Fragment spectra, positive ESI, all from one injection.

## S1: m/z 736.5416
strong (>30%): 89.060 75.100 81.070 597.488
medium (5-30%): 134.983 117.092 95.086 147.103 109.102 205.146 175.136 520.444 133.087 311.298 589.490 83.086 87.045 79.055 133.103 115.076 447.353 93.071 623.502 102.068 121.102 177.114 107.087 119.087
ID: Fragments with one fitting formula: 115.076 C6H11O2+, 95.086 C7H11+, 93.071 C7H9+, 89.060 C4H9O2+, 87.045 C4H7O2+, 83.086 C6H11+, 81.070 C6H9+, 79.055 C6H7+. Retention 357 s.

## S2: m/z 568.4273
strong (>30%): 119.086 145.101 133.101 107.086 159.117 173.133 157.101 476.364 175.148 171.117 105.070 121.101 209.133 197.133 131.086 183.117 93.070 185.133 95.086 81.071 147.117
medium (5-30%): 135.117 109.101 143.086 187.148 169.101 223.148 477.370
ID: Fragments with one fitting formula: 173.133 C13H17+, 171.117 C13H15+, 169.101 C13H13+, 159.117 C12H15+, 157.101 C12H13+, 147.117 C11H15+, 145.101 C11H13+, 143.086 C11H11+, 135.117 C10H15+, 133.101 C10H13+, 131.086 C10H11+, 121.101 C9H13+, 119.086 C9H11+, 109.101 C8H13+, 107.086 C8H11+, 105.070 C8H9+, 95.086 C7H11+, 93.070 C7H9+, 81.071 C6H9+. Tentative formulas, best first: C36H59NO2P+, score 0.11. Retention 361 s.

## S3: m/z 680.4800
strong (>30%): 495.266 [C30H40O4P+] 439.203 [C26H32O4P+] 551.329 [C34H48O4P+] 607.392 [C38H56O4P+] 496.269 383.141 [C22H24O4P+] 663.455 [C42H64O4P+]
medium (5-30%): 608.395 552.332 664.457 440.207 551.503 327.077 [C18H16O4P+] 384.144 95.086 [C7H11+] 552.509 87.044 497.273
weak (<5%): 664.637 262.257 609.411 81.071 [C6H9+] 109.102
ID: Likely Tris(2,4-di-tert-butylphenyl)phosphate, CC(C)(C)c1ccc(OP(=O)(Oc2ccc(C(C)(C)C)cc2C(C)(C)C)Oc2ccc(C(C)(C)C)cc2C(C)(C)C)c(C(C)(C)C)c1 (C42H63O4P, [M+NH4]+). Class: Organic phosphoric acids and derivatives. (p = 0.84). Retention 361 s.
Possible structures for C42H63O4P [M+NH4]+ (probability): Tris(2,4-di-tert-butylphenyl)phosphate, CC(C)(C)c1ccc(OP(=O)(Oc2ccc(C(C)(C)C)cc2C(C)(C)C)Oc2ccc(C(C)(C)C)cc2C(C)(C)C)c(C(C)(C)C)c1: 84%; not listed: 16%

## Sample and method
Sample origin: Zea mays
MS platform: Q-Exactive
Preparation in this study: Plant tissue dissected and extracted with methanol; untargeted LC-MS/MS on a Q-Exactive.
Treatment: untreated control
Extract: methanol
Material: corn plant tissue
Dataset: Corn-Bacillus Interaction V
